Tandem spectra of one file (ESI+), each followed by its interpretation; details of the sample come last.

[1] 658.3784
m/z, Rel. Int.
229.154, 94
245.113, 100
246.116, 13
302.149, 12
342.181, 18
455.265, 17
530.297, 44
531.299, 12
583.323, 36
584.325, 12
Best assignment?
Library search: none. No confident formula. Retention time: 5.4 min.

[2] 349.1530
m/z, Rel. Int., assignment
120.078, 14, 
130.064, 100, C9H8N+
169.062, 33, 
186.089, 19, C12H12NO+
218.091, 11, C13H14O3+•
232.093, 47, 
233.102, 11, C13H15NO3+•
233.127, 17, C13H17N2O2+
236.104, 13, C16H14NO+
347.197, 22, 
Best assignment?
Ion formula probably C21H21N2O3+. (p = 0.57). Retention time: 8.3 min.

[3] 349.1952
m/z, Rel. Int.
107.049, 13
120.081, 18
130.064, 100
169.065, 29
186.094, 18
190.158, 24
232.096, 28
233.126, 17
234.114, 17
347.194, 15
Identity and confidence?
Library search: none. No confident formula. Small ions: 130.064 C9H8N+, 120.081 C8H10N+. Retention time: 8.3 min.

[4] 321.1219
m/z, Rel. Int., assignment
162.089, 26, 
193.094, 36, 
218.094, 20, C16H12N+
232.101, 45, 
245.105, 100, C17H13N2+ (loss of C2H4O3)
246.114, 62, C17H14N2+•
257.105, 63, C18H13N2+ (loss of CH2O2 + H2O)
259.121, 16, C18H15N2+ (loss of CH2O3)
275.117, 22, C18H15N2O+ (loss of CH2O2)
321.123, 20, precursor
What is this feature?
C19H17N2O3+; most likely C19H16N2O3 as [M+H]+. No structure assigned. Likely class: Indoles and derivatives. A better scan would help confirm this. (p = 0.93). Retention time: 8.2 min.
Candidates for C19H16N2O3 [M+H]+, with the chance of each: O=C(O)C(O)Cc1c(-c2c[nH]c3ccccc23)[nH]c2ccccc12 (in silico) 14% | O=C(O)C(O)C(c1c[nH]c2ccccc12)c1c[nH]c2ccccc12 (in silico) 4% | not listed 82%

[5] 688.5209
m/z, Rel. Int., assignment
133.084, 100, C6H13O3+
177.110, 55, C8H17O4+
195.112, 7, 
221.138, 18, C10H21O5+
229.153, 10, 
239.151, 10, 
251.153, 8, 
321.245, 10, 
503.304, 39, C22H47O12+
504.312, 8, 
Which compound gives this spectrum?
Ion formula probably C34H74NO12+. A better scan would help confirm this. (p = 0.72). Retention time: 9.0 min.
Candidates for C34H70O12 [M+NH4]+, with the chance of each: CCCCCCCCCCCCOCCOCCOCCOCCOCCOCCOCCOCCOCCOCCOCCO 9% | CCCCCCCCCOCCOCCOCCOCCOCCOCCOCCOCCOCCOCCOCCOCCC 6% | not listed 85%

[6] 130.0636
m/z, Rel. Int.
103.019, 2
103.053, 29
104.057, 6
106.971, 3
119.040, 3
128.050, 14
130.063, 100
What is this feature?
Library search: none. No confident formula. Mass differences fit HCN to 103.053. Small ions: 103.053 C8H7+. Retention time: 5.2 min.

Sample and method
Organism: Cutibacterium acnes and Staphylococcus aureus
Mass spectrometer: maXis
Medium: BHI liquid medium
Strain: KPA171202 and JE2
Method: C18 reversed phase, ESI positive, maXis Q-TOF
Material: culture supernatant XAD16 extract
Treatment: coculture
Setting: anaerobic culture
Title: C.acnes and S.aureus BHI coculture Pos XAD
